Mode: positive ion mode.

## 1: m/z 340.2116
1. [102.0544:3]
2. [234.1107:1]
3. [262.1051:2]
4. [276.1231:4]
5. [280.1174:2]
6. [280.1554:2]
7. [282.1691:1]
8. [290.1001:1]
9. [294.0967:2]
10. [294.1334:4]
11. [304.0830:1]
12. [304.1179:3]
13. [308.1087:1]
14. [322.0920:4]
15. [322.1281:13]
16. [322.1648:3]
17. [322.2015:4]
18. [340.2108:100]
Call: Likely calcium adduct ion: CaC12H34N3O5+. tR 174 s.

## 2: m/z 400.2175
1. [87.0436:6] [C4H7O2+]
2. [89.0594:5] [C4H9O2+]
3. [103.0385:100] [C4H7O3+]
4. [103.0749:13] [C5H11O2+]
5. [131.0700:5] [C6H11O3+]
6. [133.0856:9] [C6H13O3+]
7. [147.0648:32] [C6H11O4+]
8. [163.0959:9] [C7H15O4+]
9. [191.0914:12] [C8H15O5+]
10. [207.1226:10] [C9H19O5+]
11. [235.1170:17] [C10H19O6+]
12. [279.1432:21] [C12H23O7+]
13. [309.1541:10] [C13H25O8+ (loss of C3H9NO2)]
14. [354.1894:16]
15. [382.1453:8]
16. [382.1869:8]
17. [383.1211:5]
18. [400.2221:41]
Call: Ion C16H34NO10+, likely [M+NH4]+ of C16H30O10; structure open. tR 183 s.
Chance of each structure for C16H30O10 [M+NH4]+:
COC(=O)CCOCCOCCOCCOCCOCCOCC(=O)O 0.14
CCOC(=O)COCCOCCOCCOCCOCCOCC(=O)O (in silico) 0.11
none of these 0.75

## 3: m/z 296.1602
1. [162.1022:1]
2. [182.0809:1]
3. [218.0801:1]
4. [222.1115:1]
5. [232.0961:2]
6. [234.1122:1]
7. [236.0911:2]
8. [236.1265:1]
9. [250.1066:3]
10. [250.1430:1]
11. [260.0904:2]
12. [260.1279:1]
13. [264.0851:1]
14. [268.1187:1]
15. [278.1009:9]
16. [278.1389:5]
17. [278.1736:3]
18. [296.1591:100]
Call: Tentative composition C14H22N3O4+. This ion alone may not settle the call. tR 182 s.

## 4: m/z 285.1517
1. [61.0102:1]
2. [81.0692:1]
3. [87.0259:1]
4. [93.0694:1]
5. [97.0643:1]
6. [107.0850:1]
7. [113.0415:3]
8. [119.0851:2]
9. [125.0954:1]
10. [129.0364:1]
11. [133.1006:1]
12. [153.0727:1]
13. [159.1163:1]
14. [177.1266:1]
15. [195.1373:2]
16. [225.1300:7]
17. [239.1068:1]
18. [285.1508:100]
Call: Precursor loses C2H4O2 to 225.1300. Formula candidates: C15H25O3S+ (96% of fragment height). Assuming C15H25O3S+: assigned ions: 225.1300 C13H21OS+, 195.1373 C12H19O2+, 177.1266 C12H17O+, 159.1163 C12H15+, 153.0727 C9H13S+, 133.1006 C10H13+, 129.0364 C6H9OS+, 125.0954 C8H13O+, 119.0851 C9H11+, 113.0415 C6H9S+, 107.0850 C8H11+, 97.0643 C6H9O+, 93.0694 C7H9+, 87.0259 C4H7S+, 81.0692 C6H9+, 61.0102 C2H5S+. tR 180 s.

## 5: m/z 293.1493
1. [136.0753:1] [C8H10NO+]
2. [208.1203:1]
3. [231.1156:1]
4. [231.1482:1] [C14H19N2O+ (loss of CH2O3)]
5. [247.1077:2] [C13H15N2O3+ (loss of C2H6O)]
6. [247.1464:1]
7. [248.0907:1] [C13H14NO4+ (loss of C2H7N)]
8. [248.1268:1] [C14H18NO3+ (loss of CH3NO)]
9. [249.1248:1]
10. [257.0948:1]
11. [261.1227:2] [C14H17N2O3+ (loss of CH4O)]
12. [265.1228:1]
13. [265.1537:1]
14. [275.1022:5]
15. [275.1381:23] [C15H19N2O3+ (loss of H2O)]
16. [276.0862:1]
17. [276.1219:2] [C15H18NO4+ (loss of NH3)]
18. [293.1488:100] [C15H21N2O4+ (precursor)]
Call: [M+H]+ of C15H20N2O4; best candidate, uncertain: Epiderstatin, CC1CC(C)C(O)=NC1=CC(=O)CC1CC(=O)N=C(O)C1. tR 169 s.
Chance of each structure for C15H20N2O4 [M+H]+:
Epiderstatin, CC1CC(C)C(O)=NC1=CC(=O)CC1CC(=O)N=C(O)C1 0.56
CC1(C)CC(=N)C(=C(O)CC2CC(=O)NC(=O)C2)C(=O)C1 0.03
none of these 0.41

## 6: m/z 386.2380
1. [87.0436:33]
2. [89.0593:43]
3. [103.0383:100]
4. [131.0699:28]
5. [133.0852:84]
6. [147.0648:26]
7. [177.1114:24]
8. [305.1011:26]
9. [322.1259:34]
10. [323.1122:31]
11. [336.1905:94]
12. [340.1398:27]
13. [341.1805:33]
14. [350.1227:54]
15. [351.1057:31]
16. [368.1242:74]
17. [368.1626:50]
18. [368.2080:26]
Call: Ion C16H36NO9+, likely [M+NH4]+ of C16H32O9; structure open. tR 181 s.

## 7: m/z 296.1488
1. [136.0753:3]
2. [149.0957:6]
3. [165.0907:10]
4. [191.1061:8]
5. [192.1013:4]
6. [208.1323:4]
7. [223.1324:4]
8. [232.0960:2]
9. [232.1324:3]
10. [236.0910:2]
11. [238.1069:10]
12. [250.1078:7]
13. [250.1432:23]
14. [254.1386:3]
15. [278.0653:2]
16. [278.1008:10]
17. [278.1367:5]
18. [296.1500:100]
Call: Precursor loses H2O to 278.1367, CH2O2 to 250.1432, CH2O2 + H2O to 232.1324. Low-mass fragments fit 165.0907 C10H13O2+, 149.0957 C10H13O+, 136.0753 C8H10NO+. tR 166 s.

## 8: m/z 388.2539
1. [89.0592:63] [C4H9O2+]
2. [133.0854:100] [C6H13O3+]
3. [164.0688:6]
4. [177.1120:27] [C8H17O4+]
5. [326.1929:15]
6. [342.1368:15]
7. [343.1645:6]
8. [344.1526:7]
9. [344.1896:9] [C13H30NO9+ (loss of C3H8)]
10. [370.1337:24]
11. [370.1715:25]
12. [371.1582:11]
13. [371.2262:11] [C16H35O9+ (loss of NH3)]
Call: [M+NH4]+ of C16H34O9, probably Octaethylene glycol, OCCOCCOCCOCCOCCOCCOCCOCCO. tR 195 s.
Chance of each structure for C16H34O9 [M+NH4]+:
Octaethylene glycol, OCCOCCOCCOCCOCCOCCOCCOCCO 0.84
none of these 0.16

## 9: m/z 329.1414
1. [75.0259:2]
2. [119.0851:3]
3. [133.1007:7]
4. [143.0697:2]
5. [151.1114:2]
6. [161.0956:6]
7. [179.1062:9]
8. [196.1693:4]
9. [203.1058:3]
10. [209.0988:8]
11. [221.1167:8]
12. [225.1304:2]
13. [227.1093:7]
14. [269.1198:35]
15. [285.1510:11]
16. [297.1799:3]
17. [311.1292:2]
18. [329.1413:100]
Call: Precursor loses CO2 to 285.1510, C2H4O2 to 269.1198. Formula candidates: C16H25O5S+ (91% of fragment height). Assuming C16H25O5S+: peaks explained: 311.1292 C16H23O4S+, 285.1510 C15H25O3S+, 269.1198 C14H21O3S+, 227.1093 C12H19O2S+, 225.1304 C13H21OS+, 221.1167 C13H17O3+, 209.0988 C12H17OS+, 203.1058 C13H15O2+, 179.1062 C11H15O2+, 161.0956 C11H13O+, 151.1114 C10H15O+, 143.0697 C7H11O3+, 133.1007 C10H13+, 119.0851 C9H11+, 75.0259 C3H7S+. tR 181 s.

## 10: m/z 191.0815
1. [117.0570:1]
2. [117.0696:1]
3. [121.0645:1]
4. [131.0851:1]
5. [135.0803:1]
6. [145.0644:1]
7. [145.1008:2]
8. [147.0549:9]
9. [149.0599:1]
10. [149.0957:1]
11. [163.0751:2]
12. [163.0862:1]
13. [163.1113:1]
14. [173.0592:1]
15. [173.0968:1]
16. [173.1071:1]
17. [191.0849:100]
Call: Ion C10H11N2O2+, likely [M+H]+ of C10H10N2O2; structure open. tR 189 s.

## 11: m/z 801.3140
1. [96.0437:4]
2. [99.0434:4]
3. [109.0278:16] [C6H5O2+]
4. [116.0700:28] [C5H10NO2+]
5. [126.0543:8] [C6H8NO2+]
6. [127.0383:12] [C6H7O3+]
7. [134.0806:12] [C5H12NO3+]
8. [138.0543:100] [C7H8NO2+]
9. [144.0650:9] [C6H10NO3+]
10. [159.0643:4] [C7H11O4+]
11. [168.0648:32] [C8H10NO3+]
12. [186.0754:12] [C8H12NO4+]
13. [187.0592:5] [C8H11O5+]
14. [212.0909:33] [C10H14NO4+]
15. [219.0852:4] [C9H15O6+]
16. [242.1013:10] [C11H16NO5+]
17. [246.0962:20] [C10H16NO6+]
18. [259.1279:4] [C11H19N2O5+]
Call: Tentative composition C32H53N2O21+. tR 175 s.

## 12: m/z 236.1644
1. [114.0908:1] [C6H12NO+]
2. [190.0853:1]
3. [190.1214:1] [C12H16NO+ (loss of C2H6O)]
4. [218.0801:1]
5. [218.1168:2]
6. [218.1534:7] [C14H20NO+ (loss of H2O)]
7. [236.1639:100] [C14H22NO2+ (precursor)]
Call: Ion C14H22NO2+, likely [M+H]+ of C14H21NO2; structure open. tR 198 s.

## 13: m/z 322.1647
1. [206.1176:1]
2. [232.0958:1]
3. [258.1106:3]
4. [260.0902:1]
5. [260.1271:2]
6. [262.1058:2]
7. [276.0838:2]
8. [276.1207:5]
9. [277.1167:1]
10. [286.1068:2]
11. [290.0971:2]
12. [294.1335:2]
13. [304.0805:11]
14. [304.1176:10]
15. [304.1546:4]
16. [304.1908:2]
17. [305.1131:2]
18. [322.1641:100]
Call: Tentative composition C17H24NO5+. This spectrum alone may not be enough to confirm it. tR 173 s.

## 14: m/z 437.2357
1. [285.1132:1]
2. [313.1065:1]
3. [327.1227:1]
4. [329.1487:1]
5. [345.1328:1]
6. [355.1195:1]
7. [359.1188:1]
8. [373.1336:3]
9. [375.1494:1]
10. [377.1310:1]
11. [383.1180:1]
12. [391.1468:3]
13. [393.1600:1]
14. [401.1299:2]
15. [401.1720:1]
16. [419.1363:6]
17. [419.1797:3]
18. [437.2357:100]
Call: Tentative composition C18H38NaO10+. This ion alone may not settle the call. tR 190 s.

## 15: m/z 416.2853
1. [87.0436:3]
2. [89.0592:75] [C4H9O2+]
3. [90.0626:6]
4. [107.0697:5] [C4H11O3+]
5. [133.0855:100] [C6H13O3+]
6. [134.0889:13]
7. [177.1116:29] [C8H17O4+]
8. [178.1148:7]
9. [195.1215:3]
10. [221.1372:3]
11. [239.1476:3]
12. [283.1735:4] [C12H27O7+]
13. [327.1986:3]
14. [371.1627:3]
15. [371.2271:17] [C16H35O9+ (loss of C2H7N)]
16. [372.2302:9]
17. [399.1116:3]
18. [399.1554:4]
Call: Ion C18H42NO9+, likely [M+NH4]+ of C18H38O9; structure open. tR 193 s.
Chance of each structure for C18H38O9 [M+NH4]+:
3,6,9,12,15,18,21,24-octaoxahexacosan-1-ol, CCOCCOCCOCCOCCOCCOCCOCCOCCO 0.41
none of these 0.59

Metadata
Source given for the study: environmental samples
MS platform: LTQ Orbitrap Elite
Run details: extract: PPL solid-phase extraction; latitude and longitude as deposited: 32.63 N, 117.14 W; method: LC-MS/MS positive mode, LTQ Orbitrap Elite; material: seawater or river water; setting: surf zone
Study: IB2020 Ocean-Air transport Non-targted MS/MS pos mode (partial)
